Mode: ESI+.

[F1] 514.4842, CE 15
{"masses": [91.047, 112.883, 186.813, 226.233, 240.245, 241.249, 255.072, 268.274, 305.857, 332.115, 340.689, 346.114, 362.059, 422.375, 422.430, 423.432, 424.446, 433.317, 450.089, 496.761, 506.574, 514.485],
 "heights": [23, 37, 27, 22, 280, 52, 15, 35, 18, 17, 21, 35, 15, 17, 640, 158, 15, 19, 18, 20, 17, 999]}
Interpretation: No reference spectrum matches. Formula candidates: C31H64NO4+ 0.55. RT 3.9 min.

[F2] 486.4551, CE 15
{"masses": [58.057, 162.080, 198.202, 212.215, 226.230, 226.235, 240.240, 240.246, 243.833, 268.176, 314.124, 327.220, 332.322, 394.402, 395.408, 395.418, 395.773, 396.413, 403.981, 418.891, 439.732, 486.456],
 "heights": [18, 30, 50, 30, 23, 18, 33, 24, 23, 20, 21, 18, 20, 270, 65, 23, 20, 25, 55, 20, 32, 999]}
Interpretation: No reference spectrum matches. Formula candidates: C29H60NO4+ 0.10. RT 4.3 min.

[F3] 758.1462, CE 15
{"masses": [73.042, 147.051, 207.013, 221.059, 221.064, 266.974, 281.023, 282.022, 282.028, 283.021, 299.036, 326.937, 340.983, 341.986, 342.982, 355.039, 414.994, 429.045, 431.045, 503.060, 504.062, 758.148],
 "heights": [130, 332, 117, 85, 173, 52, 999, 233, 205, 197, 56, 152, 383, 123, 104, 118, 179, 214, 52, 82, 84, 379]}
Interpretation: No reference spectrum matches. Formula candidates: C34H33NO17P+ 0.59; C41H28NO14+ 0.11. Assuming C34H33NO17P+: fragments: 326.937 C7H4O13P+, 221.064 C8H13O7+, 221.059 C15H9O2+, 207.013 C6H7O8+. RT 4.0 min.

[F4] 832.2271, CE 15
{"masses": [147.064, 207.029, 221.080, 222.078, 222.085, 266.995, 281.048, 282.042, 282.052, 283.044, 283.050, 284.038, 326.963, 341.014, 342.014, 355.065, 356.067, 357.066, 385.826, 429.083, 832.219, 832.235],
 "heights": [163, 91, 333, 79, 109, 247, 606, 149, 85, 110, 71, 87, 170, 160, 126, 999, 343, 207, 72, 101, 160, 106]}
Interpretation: Reads as siloxane background ion. Confidence 0.95. RT 4.5 min.

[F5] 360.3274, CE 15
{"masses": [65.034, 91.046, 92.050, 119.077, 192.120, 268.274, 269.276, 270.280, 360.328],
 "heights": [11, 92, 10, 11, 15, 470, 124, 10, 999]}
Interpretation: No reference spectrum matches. Formula candidates: C24H42NO+ 0.35. RT 4.0 min.

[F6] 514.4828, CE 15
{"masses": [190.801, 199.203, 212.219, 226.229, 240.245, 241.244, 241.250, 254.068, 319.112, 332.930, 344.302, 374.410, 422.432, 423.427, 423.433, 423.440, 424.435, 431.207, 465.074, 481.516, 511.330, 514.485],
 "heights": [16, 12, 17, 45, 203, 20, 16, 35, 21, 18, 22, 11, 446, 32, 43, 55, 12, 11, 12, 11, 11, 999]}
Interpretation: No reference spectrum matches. Formula candidates: C31H64NO4+ 0.61. RT 4.1 min.

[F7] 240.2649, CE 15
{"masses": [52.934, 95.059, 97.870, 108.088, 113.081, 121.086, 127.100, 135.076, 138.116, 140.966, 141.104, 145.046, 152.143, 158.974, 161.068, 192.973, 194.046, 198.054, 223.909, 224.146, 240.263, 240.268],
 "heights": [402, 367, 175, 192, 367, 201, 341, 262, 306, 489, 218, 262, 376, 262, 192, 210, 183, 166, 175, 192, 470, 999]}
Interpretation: Composition C16H34N+; not identified further. May be an in-source fragment. Some main peaks are unassigned, so the spectrum may be mixed. RT 4.3 min.

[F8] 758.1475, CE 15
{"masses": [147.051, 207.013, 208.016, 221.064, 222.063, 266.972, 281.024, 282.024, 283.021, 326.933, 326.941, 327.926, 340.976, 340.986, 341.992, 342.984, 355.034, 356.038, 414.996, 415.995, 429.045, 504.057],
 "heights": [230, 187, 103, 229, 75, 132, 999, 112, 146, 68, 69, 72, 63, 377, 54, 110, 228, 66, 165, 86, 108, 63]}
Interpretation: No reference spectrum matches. Formula candidates: C34H33NO17P+ 0.30. RT 4.2 min.

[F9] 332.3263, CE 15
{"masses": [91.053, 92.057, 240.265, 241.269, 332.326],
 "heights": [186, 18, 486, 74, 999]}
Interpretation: [M]+ of C23H42N; probably Benzyl-dimethyl-tetradecylammonium, CCCCCCCCCCCCCC[N+](C)(C)Cc1ccccc1 or a near isomer. A better scan would help confirm this. Confidence 0.89. RT 4.5 min.
Chance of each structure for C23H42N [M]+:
Benzyl-dimethyl-tetradecylammonium, CCCCCCCCCCCCCC[N+](C)(C)Cc1ccccc1: 0.89
something else: 0.11
Peak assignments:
332.326 precursor
240.265 C16H34N+ (loss of C7H8)
91.053 C7H7+

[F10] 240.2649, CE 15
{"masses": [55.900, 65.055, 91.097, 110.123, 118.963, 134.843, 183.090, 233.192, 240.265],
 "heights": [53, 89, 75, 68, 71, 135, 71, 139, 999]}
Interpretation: Composition C16H34N+; not identified further. May be an in-source fragment. RT 4.3 min.

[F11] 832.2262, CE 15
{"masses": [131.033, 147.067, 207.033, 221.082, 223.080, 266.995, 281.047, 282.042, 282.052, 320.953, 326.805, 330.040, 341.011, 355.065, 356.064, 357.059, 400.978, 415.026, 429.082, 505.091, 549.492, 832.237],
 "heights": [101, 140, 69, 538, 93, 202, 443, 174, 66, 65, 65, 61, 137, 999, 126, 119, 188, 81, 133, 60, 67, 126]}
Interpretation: Reads as siloxane background ion. Confidence 0.95. RT 4.3 min.

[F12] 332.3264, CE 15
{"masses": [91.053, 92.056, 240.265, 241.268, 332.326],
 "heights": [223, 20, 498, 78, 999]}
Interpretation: Benzyl-dimethyl-tetradecylammonium, CCCCCCCCCCCCCC[N+](C)(C)Cc1ccccc1 or a close isomer (C23H42N, [M]+). A better scan would help confirm this. Confidence 0.90. RT 4.4 min.
Chance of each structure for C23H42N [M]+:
Benzyl-dimethyl-tetradecylammonium, CCCCCCCCCCCCCC[N+](C)(C)Cc1ccccc1: 0.90
something else: 0.10
Peak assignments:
332.326 precursor
240.265 C16H34N+ (loss of C7H8)
91.053 C7H7+

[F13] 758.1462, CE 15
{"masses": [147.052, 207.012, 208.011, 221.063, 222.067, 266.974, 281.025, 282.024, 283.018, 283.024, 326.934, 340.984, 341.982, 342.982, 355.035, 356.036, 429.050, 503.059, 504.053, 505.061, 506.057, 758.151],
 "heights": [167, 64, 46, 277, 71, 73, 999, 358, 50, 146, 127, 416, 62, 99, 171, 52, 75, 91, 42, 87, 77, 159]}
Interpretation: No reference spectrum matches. Formula candidates: C34H33NO17P+ 0.30. RT 4.0 min.

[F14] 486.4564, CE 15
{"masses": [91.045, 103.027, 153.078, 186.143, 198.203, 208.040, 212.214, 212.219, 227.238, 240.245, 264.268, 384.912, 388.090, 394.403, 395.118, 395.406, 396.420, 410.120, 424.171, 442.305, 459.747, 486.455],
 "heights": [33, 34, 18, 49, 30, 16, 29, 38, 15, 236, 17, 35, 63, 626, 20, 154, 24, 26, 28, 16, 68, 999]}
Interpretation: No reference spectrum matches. Formula candidates: C29H60NO4+ 0.27. RT 4.1 min.

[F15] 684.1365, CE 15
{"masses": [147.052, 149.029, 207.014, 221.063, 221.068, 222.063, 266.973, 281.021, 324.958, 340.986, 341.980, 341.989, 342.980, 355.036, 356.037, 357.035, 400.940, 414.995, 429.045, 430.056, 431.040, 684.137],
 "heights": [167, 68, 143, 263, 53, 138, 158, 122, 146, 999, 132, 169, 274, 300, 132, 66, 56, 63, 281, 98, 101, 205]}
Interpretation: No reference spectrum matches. Formula: undetermined. RT 4.3 min.

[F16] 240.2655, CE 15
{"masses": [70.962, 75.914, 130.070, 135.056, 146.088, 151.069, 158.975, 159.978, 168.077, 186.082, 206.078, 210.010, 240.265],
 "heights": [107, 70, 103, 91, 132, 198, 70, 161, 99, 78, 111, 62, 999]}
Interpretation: Composition C16H34N+; not identified further. May be an in-source fragment. RT 4.5 min.

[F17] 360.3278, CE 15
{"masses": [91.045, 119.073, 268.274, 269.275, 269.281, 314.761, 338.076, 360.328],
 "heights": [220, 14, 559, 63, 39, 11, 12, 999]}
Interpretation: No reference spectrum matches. Formula candidates: C21H46NOS+ 0.11. RT 4.2 min.

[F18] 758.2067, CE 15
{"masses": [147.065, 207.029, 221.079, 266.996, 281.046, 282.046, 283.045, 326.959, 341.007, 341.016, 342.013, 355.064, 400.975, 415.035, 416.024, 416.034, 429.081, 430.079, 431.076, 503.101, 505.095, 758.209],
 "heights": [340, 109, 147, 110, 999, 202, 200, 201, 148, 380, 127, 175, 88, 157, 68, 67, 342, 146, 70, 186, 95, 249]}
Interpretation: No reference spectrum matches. Formula candidates: C39H36NO15+ 0.12. RT 4.3 min.

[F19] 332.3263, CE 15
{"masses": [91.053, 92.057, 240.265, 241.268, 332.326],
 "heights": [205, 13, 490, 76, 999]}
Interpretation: Benzyl-dimethyl-tetradecylammonium, CCCCCCCCCCCCCC[N+](C)(C)Cc1ccccc1 or a close isomer (C23H42N, [M]+). A better scan would help confirm this. Confidence 0.90. RT 4.6 min.
Chance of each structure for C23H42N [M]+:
Benzyl-dimethyl-tetradecylammonium, CCCCCCCCCCCCCC[N+](C)(C)Cc1ccccc1: 0.90
something else: 0.10
Peak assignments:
240.265 C16H34N+ (loss of C7H8)
91.053 C7H7+

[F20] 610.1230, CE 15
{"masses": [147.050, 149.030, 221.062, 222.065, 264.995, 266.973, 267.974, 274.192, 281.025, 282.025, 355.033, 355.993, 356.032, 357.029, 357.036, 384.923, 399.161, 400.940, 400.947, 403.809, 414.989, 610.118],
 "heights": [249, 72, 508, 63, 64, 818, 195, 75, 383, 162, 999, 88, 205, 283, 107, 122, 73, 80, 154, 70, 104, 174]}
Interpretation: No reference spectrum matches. Formula candidates: C26H28NO14S+ 0.10. RT 4.0 min.

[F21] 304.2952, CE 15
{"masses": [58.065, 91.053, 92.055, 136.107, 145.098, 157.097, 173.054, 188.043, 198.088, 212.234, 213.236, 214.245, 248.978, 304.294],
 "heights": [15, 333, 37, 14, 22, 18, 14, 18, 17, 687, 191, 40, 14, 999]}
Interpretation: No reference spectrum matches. Formula candidates: C16H38N3O2+ 0.23. RT 4.4 min.

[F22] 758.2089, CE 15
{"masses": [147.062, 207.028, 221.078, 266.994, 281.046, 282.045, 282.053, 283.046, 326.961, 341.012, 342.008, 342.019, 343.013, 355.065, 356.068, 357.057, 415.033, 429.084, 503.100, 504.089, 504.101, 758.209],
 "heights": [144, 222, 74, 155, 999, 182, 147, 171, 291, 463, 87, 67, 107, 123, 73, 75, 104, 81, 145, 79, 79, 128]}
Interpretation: Reads as siloxane background ion. Confidence 0.95. RT 4.5 min.

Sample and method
MS platform: Waters SYNAPT G2-S
